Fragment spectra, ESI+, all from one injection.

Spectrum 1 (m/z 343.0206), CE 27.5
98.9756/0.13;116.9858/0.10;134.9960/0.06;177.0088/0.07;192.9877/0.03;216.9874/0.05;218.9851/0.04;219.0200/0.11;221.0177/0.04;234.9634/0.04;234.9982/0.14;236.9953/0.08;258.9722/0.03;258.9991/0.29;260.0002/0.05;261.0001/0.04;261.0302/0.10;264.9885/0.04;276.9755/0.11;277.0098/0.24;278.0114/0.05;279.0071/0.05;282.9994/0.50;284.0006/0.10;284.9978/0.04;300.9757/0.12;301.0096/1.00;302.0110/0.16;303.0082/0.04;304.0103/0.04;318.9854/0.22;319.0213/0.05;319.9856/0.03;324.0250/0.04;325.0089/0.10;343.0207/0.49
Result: Likely metal adduct ion.

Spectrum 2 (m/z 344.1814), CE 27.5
55.0550/0.02;56.0503/0.03;69.0705/0.02;70.0658/1.00 C4H8N+;71.0691/0.02;72.0814/0.14 C4H10N+;74.0607/0.02;84.0449/0.06 C4H6NO+;84.0813/0.23 C5H10N+;85.0292/0.01;86.0969/0.27 C5H12N+;88.0397/0.08 C3H6NO2+;91.0548/0.01;110.0714/0.03;112.0869/0.02;116.0708/0.23 C5H10NO2+;119.0493/0.02;120.0809/0.07 C8H10N+;125.0708/0.04;129.1023/0.14 C6H13N2O+;141.1022/0.02;147.0438/0.08 C9H7O2+ (C6H19N3O4 lost);155.0815/0.02;156.1022/0.02;165.0542/0.03;166.0861/0.01;167.0818/0.02;185.0919/0.13 C8H13N2O3+ (C7H13NO3 lost);196.0614/0.02;201.1234/0.08 C9H17N2O3+ (C6H9NO3 lost);213.0866/0.07 C9H13N2O4+ (C6H13NO2 lost);226.1559/0.02;229.1543/0.11 C11H21N2O3+ (C4H5NO3 lost);267.1336/0.02;309.1458/0.02;344.1788/0.03 C15H26N3O6+ precursor
Result: [M+H]+ of C15H25N3O6; a weak lead is Asp-Pro-Ile, CCC(C)C(NC(=O)C1CCCN1C(=O)C(N)CC(=O)O)C(=O)O or something close to it.
Possible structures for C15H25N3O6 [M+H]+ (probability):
- 24% Asp-Pro-Ile, CCC(C)C(NC(=O)C1CCCN1C(=O)C(N)CC(=O)O)C(=O)O
- 5% Asp-Pro-Leu, CC(C)CC(NC(=O)C1CCCN1C(=O)C(N)CC(=O)O)C(=O)O
- 4% Asp-Ile-Pro, CCC(C)C(NC(=O)C(N)CC(=O)O)C(=O)N1CCCC1C(=O)O
- 3% Pro-Asp-Ile, CCC(C)C(NC(=O)C(CC(=O)O)NC(=O)C1CCCN1)C(=O)O
- 64% none of these

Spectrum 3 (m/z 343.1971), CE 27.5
56.0503/0.05 C3H6N+;60.0451/0.04;69.0705/0.03;70.0658/1.00 C4H8N+;72.0814/0.19 C4H10N+;74.0606/0.04 C3H8NO+;84.0449/0.10 C4H6NO+;84.0813/0.34 C5H10N+;86.0969/0.56 C5H12N+;87.0558/0.06 C3H7N2O+;88.0396/0.04;88.0761/0.03;96.0812/0.03;98.0239/0.04;102.0551/0.03;110.0714/0.09 C5H8N3+;116.0706/0.34 C5H10NO2+;120.0806/0.04;127.0865/0.09 C6H11N2O+;129.1021/0.20 C6H13N2O+;137.0595/0.03;138.0911/0.05 C8H12NO+;141.1018/0.09 C7H13N2O+;143.1177/0.04;147.0435/0.07 C9H7O2+ (C6H20N4O3 lost);155.0812/0.07 C7H11N2O2+ (C8H16N2O3 lost);155.1174/0.10 C8H15N2O+ (C7H12N2O4 lost);165.0544/0.04;173.0919/0.08 C7H13N2O3+ (C8H14N2O2 lost);183.1124/0.08 C9H15N2O2+ (C6H12N2O3 lost);185.0915/0.07 C8H13N2O3+ (C7H14N2O2 lost);200.1389/0.39 C9H18N3O2+ (C6H9NO3 lost);201.1226/0.03;228.1344/0.11 C10H18N3O3+ (C5H9NO2 lost);229.1537/0.04;315.1431/0.03
Result: [M+H]+ of C15H26N4O5; a weak lead is Leu-Asn-Pro, CC(C)CC(N)C(=O)NC(CC(N)=O)C(=O)N1CCCC1C(=O)O or something close to it.
Possible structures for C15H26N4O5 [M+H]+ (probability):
- 5% Leu-Asn-Pro, CC(C)CC(N)C(=O)NC(CC(N)=O)C(=O)N1CCCC1C(=O)O
- 4% Gln-Val-Pro, CC(C)C(NC(=O)C(N)CCC(N)=O)C(=O)N1CCCC1C(=O)O
- 4% Asn-Ile-Pro, CCC(C)C(NC(=O)C(N)CC(N)=O)C(=O)N1CCCC1C(=O)O
- 87% none of these

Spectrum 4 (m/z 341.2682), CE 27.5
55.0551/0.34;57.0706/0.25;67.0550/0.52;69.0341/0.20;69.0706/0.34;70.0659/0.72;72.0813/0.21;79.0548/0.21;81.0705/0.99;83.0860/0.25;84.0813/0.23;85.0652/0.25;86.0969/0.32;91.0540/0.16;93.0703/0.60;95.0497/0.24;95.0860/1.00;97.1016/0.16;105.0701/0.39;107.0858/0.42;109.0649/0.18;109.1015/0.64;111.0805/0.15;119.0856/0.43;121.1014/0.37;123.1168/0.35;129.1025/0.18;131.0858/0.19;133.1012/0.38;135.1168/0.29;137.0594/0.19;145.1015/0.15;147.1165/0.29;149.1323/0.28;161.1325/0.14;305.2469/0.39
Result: Losses from the precursor: 2 H2O to 305.2469. Fragments with one fitting formula: 149.1323 C11H17+, 135.1168 C10H15+, 133.1012 C10H13+, 131.0858 C10H11+, 129.1025 C6H13N2O+, 123.1168 C9H15+, 121.1014 C9H13+, 119.0856 C9H11+, 111.0805 C7H11O+, 109.1015 C8H13+, 109.0649 C7H9O+, 107.0858 C8H11+, 105.0701 C8H9+, 97.1016 C7H13+, 95.0860 C7H11+, 95.0497 C6H7O+, 93.0703 C7H9+, 91.0540 C7H7+, 86.0969 C5H12N+, 85.0652 C5H9O+, 84.0813 C5H10N+, 83.0860 C6H11+, 81.0705 C6H9+, 79.0548 C6H7+, 72.0813 C4H10N+, 69.0341 C4H5O+. Commonly read as 91.0540 (benzyl or tropylium), 86.0969 (leucine or isoleucine immonium), 84.0813 (lysine or pipecolate immonium), though other structures fit. No formula scored well. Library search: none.

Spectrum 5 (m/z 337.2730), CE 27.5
55.0550/0.41 C4H7+;57.0343/0.27 C3H5O+;57.0705/0.06 C4H9+;65.0391/0.04 C5H5+;67.0549/0.89 C5H7+;69.0705/0.52 C5H9+;71.0497/0.03;79.0547/0.24 C6H7+;81.0704/0.82 C6H9+;83.0495/0.03;83.0860/0.23 C6H11+;85.0652/0.03;91.0546/0.15 C7H7+;93.0703/0.21 C7H9+;95.0496/0.03;95.0859/0.66 C7H11+;97.0651/0.05 C6H9O+;97.1015/0.14 C7H13+;105.0700/0.10 C8H9+;107.0859/0.11 C8H11+;109.1013/0.25 C8H13+;111.0805/0.04;111.1169/0.03;119.0855/0.08 C9H11+;121.1012/0.10 C9H13+;123.1168/0.10 C9H15+;133.1010/0.09 C10H13+;135.1166/0.06 C10H15+;137.1321/0.05 C10H17+;147.1168/0.05 C11H15+ (C10H22O3 lost);149.1324/0.03;161.1323/0.03;163.1482/0.03;175.1477/0.04 C13H19+ (C8H18O3 lost);263.2375/0.05 C18H31O+ (C3H6O2 lost);337.2729/1.00 C21H37O3+ precursor
Result: Likely the lipid MG 18:2 (C21H38O4, [M+H-H2O]+).

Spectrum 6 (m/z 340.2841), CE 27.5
55.0551/0.06 C4H7+;57.0706/0.02;62.0608/1.00 C2H8NO+;67.0549/0.15 C5H7+;69.0705/0.06 C5H9+;71.0862/0.19 C5H11+;79.0546/0.07 C6H7+;81.0705/0.23 C6H9+;82.0736/0.02;83.0860/0.05 C6H11+;91.0547/0.04 C7H7+;93.0703/0.12 C7H9+;95.0860/0.15 C7H11+;97.1015/0.02;98.0604/0.02;99.0808/0.15 C6H11O+;105.0701/0.05 C8H9+;107.0857/0.06 C8H11+;109.1013/0.05 C8H13+;110.1047/0.02;119.0856/0.04;121.1012/0.04 C9H13+;131.0850/0.02;135.1164/0.04 C10H15+;145.1007/0.03;147.1162/0.07 C11H15+ (C9H23NO3 lost);165.1272/0.02;173.1322/0.02;224.2003/0.04;242.2117/0.09 C14H28NO2+ (C6H10O lost);248.2086/0.04;261.2213/0.03;279.2317/0.04 C18H31O2+ (C2H7NO lost);322.2737/0.75 C20H36NO2+ (H2O lost);323.2578/0.04 C20H35O3+ (NH3 lost);340.2853/0.20 C20H38NO3+ precursor
Result: C20H38NO3+; most likely C20H37NO3 as [M+H]+. No structure assigned. Likely class: Organonitrogen compounds.

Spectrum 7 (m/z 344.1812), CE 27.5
55.0550/0.01;56.0502/0.02;69.0704/0.02;70.0658/0.62 C4H8N+;71.0690/0.01;72.0814/0.08 C4H10N+;73.0290/0.02;74.0607/0.02;83.0609/0.01;84.0448/0.04;84.0813/0.13 C5H10N+;85.0404/0.01;86.0969/0.44 C5H12N+;88.0398/0.06 C3H6NO2+;96.0811/0.02;98.0239/0.02;100.0398/0.02;102.0553/0.02;110.0715/0.01;113.1079/0.01;116.0708/1.00 C5H10NO2+;117.0739/0.01;120.0811/0.02;129.1022/0.08 C6H13N2O+;136.0756/0.02;138.0912/0.03;141.1019/0.06 C7H13N2O+;143.1175/0.01;155.1174/0.01;156.1020/0.05 C8H14NO2+ (C7H12N2O4 lost);172.1150/0.01;183.1126/0.03;186.1236/0.02;201.1233/0.37 C9H17N2O3+ (C6H9NO3 lost);217.1365/0.01;229.1181/0.06 C10H17N2O4+ (C5H9NO2 lost)
Result: [M+H]+ of C15H25N3O6; a weak lead is Asp-Ile-Pro, CCC(C)C(NC(=O)C(N)CC(=O)O)C(=O)N1CCCC1C(=O)O or something close to it. Likely class: Carboxylic acids and derivatives.
Possible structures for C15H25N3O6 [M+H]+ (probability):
- 57% Asp-Ile-Pro, CCC(C)C(NC(=O)C(N)CC(=O)O)C(=O)N1CCCC1C(=O)O
- 5% Asp-Leu-Pro, CC(C)CC(NC(=O)C(N)CC(=O)O)C(=O)N1CCCC1C(=O)O
- 38% none of these

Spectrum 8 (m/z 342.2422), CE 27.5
55.0550/0.05 C4H7+;56.0502/0.03 C3H6N+;67.0549/0.04 C5H7+;69.0706/0.05 C5H9+;70.0657/0.03 C4H8N+;79.0549/0.03 C6H7+;81.0704/0.05 C6H9+;82.0656/0.05 C5H8N+;91.0546/0.04 C7H7+;93.0702/0.04 C7H9+;94.0656/0.06 C6H8N+;95.0859/0.05 C7H11+;96.0810/0.02 C6H10N+;105.0701/0.15 C8H9+;107.0857/0.04 C8H11+;108.0810/0.07 C7H10N+;119.0855/0.08 C9H11+;120.0811/0.03 C8H10N+;121.1011/0.04 C9H13+;122.0966/0.04 C8H12N+;128.0706/0.06 C6H10NO2+;131.0856/0.04 C10H11+;133.1011/0.06 C10H13+;143.0855/0.03 C11H11+ (C11H21NO2 lost);145.1009/0.09 C11H13+ (C11H19NO2 lost);154.0860/0.19 C8H12NO2+ (C14H20 lost);157.1009/0.03 C12H13+ (C10H19NO2 lost);159.1165/0.05 C12H15+ (C10H17NO2 lost);168.1016/0.03 C9H14NO2+ (C13H18 lost);171.1164/0.04 C13H15+ (C9H17NO2 lost);173.1323/0.02 C13H17+ (C9H15NO2 lost);194.1175/0.06 C11H16NO2+ (C11H16 lost);201.1641/0.02 C15H21+ (C7H11NO2 lost);240.2318/0.02;270.2211/0.02 C19H28N+ (C3H4O2 lost);342.2422/1.00 C22H32NO2+ precursor
Result: [M+H]+ of C22H31NO2; a weak lead is CC(C=CC1=C(C)CCCC1(C)C)=CC=CC(C)=CC=NCC(=O)O or something close to it.
Possible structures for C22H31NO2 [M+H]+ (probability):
- 40% CC(C=CC1=C(C)CCCC1(C)C)=CC=CC(C)=CC=NCC(=O)O
- 60% none of these

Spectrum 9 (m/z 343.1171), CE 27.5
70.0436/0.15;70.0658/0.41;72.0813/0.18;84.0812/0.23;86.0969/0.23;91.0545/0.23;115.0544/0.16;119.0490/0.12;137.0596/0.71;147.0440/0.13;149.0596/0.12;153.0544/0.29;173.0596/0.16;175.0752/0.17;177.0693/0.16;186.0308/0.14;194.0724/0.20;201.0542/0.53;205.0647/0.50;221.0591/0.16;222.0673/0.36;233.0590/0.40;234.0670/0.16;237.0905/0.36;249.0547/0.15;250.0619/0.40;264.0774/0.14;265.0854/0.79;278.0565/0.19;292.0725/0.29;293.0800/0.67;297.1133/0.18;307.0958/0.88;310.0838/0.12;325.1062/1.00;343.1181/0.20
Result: Losses from the precursor: 2 H2O to 307.0958, CH2O2 to 297.1133. Fragments with one fitting formula: 153.0544 C8H9O3+, 115.0544 C9H7+, 91.0545 C7H7+, 86.0969 C5H12N+, 84.0812 C5H10N+, 72.0813 C4H10N+. Commonly read as 91.0545 (benzyl or tropylium), 86.0969 (leucine or isoleucine immonium), 84.0812 (lysine or pipecolate immonium), though other structures fit. No formula scored well. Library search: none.

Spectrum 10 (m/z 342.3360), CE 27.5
55.0550/0.02;57.0707/0.18 C4H9+;60.0815/0.02;62.0608/0.02;67.0549/0.03;69.0706/0.04;71.0862/0.11 C5H11+;73.0291/0.02;81.0705/0.03;83.0861/0.02;85.1017/0.04 C6H13+;95.0860/0.05 C7H11+;97.1015/0.01;109.1014/0.01;156.1745/0.01;174.1855/0.03;230.2476/0.02;283.2628/1.00 C18H35O2+ (C3H9N lost);284.2665/0.04;342.3354/0.40 C21H44NO2+ precursor
Result: [M]+ of C21H44NO2; probably hexadecanoylcholine, CCCCCCCCCCCCCCCC(=O)OCC[N+](C)(C)C or a near isomer. Likely class: Organonitrogen compounds.
Possible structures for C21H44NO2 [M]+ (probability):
- 71% hexadecanoylcholine, CCCCCCCCCCCCCCCC(=O)OCC[N+](C)(C)C
- 29% none of these

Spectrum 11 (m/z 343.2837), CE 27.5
55.0550/0.25 C4H7+;57.0706/0.08 C4H9+;67.0549/0.76 C5H7+;69.0705/0.38 C5H9+;70.9440/0.14;71.0498/0.10 C4H7O+;79.0548/0.20 C6H7+;81.0704/1.00 C6H9+;83.0498/0.06 C5H7O+;83.0860/0.14 C6H11+;85.0653/0.12 C5H9O+;91.0547/0.21 C7H7+;93.0702/0.38 C7H9+;95.0859/0.85 C7H11+;97.0650/0.10 C6H9O+;97.1017/0.11 C7H13+;105.0704/0.18 C8H9+;107.0859/0.22 C8H11+;109.1014/0.47 C8H13+;119.0856/0.14 C9H11+;121.1009/0.25 C9H13+;123.1166/0.24 C9H15+;131.0853/0.10 C10H11+;133.1009/0.08 C10H13+;135.1166/0.20 C10H15+;145.1007/0.13 C11H13+ (C9H26O4 lost);147.1171/0.11 C11H15+ (C9H24O4 lost);159.1162/0.11 C12H15+ (C8H24O4 lost);161.1328/0.08 C12H17+ (C8H22O4 lost);179.1425/0.09 C12H19O+ (C8H20O3 lost);240.2314/0.13;243.2114/0.14 C18H27+ (C2H12O4 lost);261.2210/0.33 C18H29O+ (C2H10O3 lost);279.2314/0.91 C18H31O2+ (C2H8O2 lost);280.2350/0.09;297.2418/0.11 C18H33O3+ (C2H6O lost)
Result: C20H39O4+; most likely C20H38O4 as [M+H]+. No structure assigned.

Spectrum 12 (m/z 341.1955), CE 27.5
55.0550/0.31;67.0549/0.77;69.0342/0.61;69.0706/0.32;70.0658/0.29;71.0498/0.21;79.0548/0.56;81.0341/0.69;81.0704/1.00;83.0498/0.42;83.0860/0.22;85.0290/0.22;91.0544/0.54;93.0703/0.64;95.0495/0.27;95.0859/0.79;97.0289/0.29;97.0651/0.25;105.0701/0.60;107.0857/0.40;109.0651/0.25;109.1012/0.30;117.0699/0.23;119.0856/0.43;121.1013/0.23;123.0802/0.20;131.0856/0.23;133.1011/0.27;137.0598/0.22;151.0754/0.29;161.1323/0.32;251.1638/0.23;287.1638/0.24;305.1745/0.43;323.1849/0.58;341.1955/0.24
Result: Losses from the precursor: H2O to 323.1849, 2 H2O to 305.1745, 3 H2O to 287.1638, C6H12O6 to 161.1323. Fragments with one fitting formula: 161.1323 C12H17+, 133.1011 C10H13+, 131.0856 C10H11+, 123.0802 C8H11O+, 121.1013 C9H13+, 119.0856 C9H11+, 117.0699 C9H9+, 109.1012 C8H13+, 109.0651 C7H9O+, 107.0857 C8H11+, 105.0701 C8H9+, 97.0651 C6H9O+, 97.0289 C5H5O2+, 95.0859 C7H11+, 95.0495 C6H7O+, 93.0703 C7H9+, 91.0544 C7H7+, 85.0290 C4H5O2+, 83.0860 C6H11+, 83.0498 C5H7O+, 81.0704 C6H9+, 81.0341 C5H5O+, 79.0548 C6H7+, 71.0498 C4H7O+, 70.0658 C4H8N+. Commonly read as 91.0544 (benzyl or tropylium), 70.0658 (proline immonium), though other structures fit. No formula scored well. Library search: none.

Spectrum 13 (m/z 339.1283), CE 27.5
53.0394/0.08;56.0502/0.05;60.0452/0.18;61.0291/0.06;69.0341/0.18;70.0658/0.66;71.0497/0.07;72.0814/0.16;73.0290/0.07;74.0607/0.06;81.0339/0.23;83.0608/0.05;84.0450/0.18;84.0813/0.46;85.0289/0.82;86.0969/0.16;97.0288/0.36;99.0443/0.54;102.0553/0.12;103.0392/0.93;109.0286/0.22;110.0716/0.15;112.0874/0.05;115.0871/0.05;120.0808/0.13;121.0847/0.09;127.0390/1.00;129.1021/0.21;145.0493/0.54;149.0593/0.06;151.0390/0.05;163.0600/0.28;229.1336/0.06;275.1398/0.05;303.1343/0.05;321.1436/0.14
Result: Fragments with one fitting formula: 129.1021 C6H13N2O+, 127.0390 C6H7O3+, 120.0808 C8H10N+, 110.0716 C5H8N3+, 109.0286 C6H5O2+, 103.0392 C4H7O3+, 102.0553 C4H8NO2+, 99.0443 C5H7O2+, 97.0288 C5H5O2+, 86.0969 C5H12N+, 85.0289 C4H5O2+, 84.0813 C5H10N+, 84.0450 C4H6NO+, 83.0608 C4H7N2+, 81.0339 C5H5O+, 74.0607 C3H8NO+, 73.0290 C3H5O2+, 72.0814 C4H10N+, 71.0497 C4H7O+, 70.0658 C4H8N+, 69.0341 C4H5O+. Commonly read as 110.0716 (histidine immonium), 86.0969 (leucine or isoleucine immonium), 84.0813 (lysine or pipecolate immonium), though other structures fit. No formula scored well. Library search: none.

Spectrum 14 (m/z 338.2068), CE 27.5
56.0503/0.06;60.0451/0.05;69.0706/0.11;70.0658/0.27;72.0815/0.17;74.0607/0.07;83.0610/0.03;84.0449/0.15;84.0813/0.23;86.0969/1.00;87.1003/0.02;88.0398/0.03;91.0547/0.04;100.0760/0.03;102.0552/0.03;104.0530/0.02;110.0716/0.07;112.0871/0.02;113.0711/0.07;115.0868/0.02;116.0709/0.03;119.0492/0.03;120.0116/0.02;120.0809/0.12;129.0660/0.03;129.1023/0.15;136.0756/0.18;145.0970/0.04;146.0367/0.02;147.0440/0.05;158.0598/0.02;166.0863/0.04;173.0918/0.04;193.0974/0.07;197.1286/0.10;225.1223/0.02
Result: Fragments with one fitting formula: 136.0756 C8H10NO+, 129.1023 C6H13N2O+, 120.0809 C8H10N+, 113.0711 C5H9N2O+, 110.0716 C5H8N3+, 86.0969 C5H12N+, 84.0813 C5H10N+, 84.0449 C4H6NO+, 74.0607 C3H8NO+. Commonly read as 136.0756 (tyrosine immonium), 86.0969 (leucine or isoleucine immonium), 84.0813 (lysine or pipecolate immonium), though other structures fit. Candidate ion formulas, none certain: C17H28N3O4+ 0.43. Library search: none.

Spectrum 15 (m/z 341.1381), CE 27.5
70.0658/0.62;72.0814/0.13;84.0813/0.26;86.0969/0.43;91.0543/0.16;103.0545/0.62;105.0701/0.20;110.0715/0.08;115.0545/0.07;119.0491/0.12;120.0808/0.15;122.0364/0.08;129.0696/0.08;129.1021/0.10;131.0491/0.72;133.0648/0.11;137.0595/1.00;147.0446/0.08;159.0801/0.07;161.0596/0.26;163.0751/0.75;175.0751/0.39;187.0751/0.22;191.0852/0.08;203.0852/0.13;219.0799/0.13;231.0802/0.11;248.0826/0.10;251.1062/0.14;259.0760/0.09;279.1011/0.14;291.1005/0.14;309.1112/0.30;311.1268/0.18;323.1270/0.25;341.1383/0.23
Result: Fragments with one fitting formula: 129.1021 C6H13N2O+, 129.0696 C10H9+, 120.0808 C8H10N+, 115.0545 C9H7+, 110.0715 C5H8N3+, 105.0701 C8H9+, 103.0545 C8H7+, 91.0543 C7H7+, 86.0969 C5H12N+, 84.0813 C5H10N+, 72.0814 C4H10N+, 70.0658 C4H8N+. Commonly read as 120.0808 (phenylalanine immonium), 91.0543 (benzyl or tropylium), 86.0969 (leucine or isoleucine immonium), though other structures fit. Candidate ion formulas, none certain: C12H25N2O7S+ 0.49. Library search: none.

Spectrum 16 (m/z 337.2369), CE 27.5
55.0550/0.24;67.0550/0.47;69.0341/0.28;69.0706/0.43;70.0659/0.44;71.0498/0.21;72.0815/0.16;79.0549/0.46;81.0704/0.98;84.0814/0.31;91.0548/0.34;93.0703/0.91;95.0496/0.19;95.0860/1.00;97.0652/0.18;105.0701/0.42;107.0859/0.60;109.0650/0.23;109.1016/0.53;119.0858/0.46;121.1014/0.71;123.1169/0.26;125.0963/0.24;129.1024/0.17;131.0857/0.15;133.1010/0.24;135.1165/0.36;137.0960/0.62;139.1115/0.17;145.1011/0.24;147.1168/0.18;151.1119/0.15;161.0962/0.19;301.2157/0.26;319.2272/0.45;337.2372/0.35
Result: Losses from the precursor: H2O to 319.2272, 2 H2O to 301.2157. Fragments with one fitting formula: 151.1119 C10H15O+, 147.1168 C11H15+, 145.1011 C11H13+, 139.1115 C9H15O+, 137.0960 C9H13O+, 135.1165 C10H15+, 133.1010 C10H13+, 131.0857 C10H11+, 129.1024 C6H13N2O+, 125.0963 C8H13O+, 123.1169 C9H15+, 121.1014 C9H13+, 119.0858 C9H11+, 109.1016 C8H13+, 109.0650 C7H9O+, 107.0859 C8H11+, 105.0701 C8H9+, 97.0652 C6H9O+, 95.0860 C7H11+, 95.0496 C6H7O+, 93.0703 C7H9+, 91.0548 C7H7+, 84.0814 C5H10N+, 81.0704 C6H9+, 79.0549 C6H7+, 69.0341 C4H5O+. Commonly read as 91.0548 (benzyl or tropylium), 84.0814 (lysine or pipecolate immonium), though other structures fit. No formula scored well. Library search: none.

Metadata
Source given for the study: Polygonatum cyrtonema
Mass spectrometer: Q Exactive
Dataset: Reference metabolome of Polygonatum cyrtonema, several tissues, redundant spectra removed
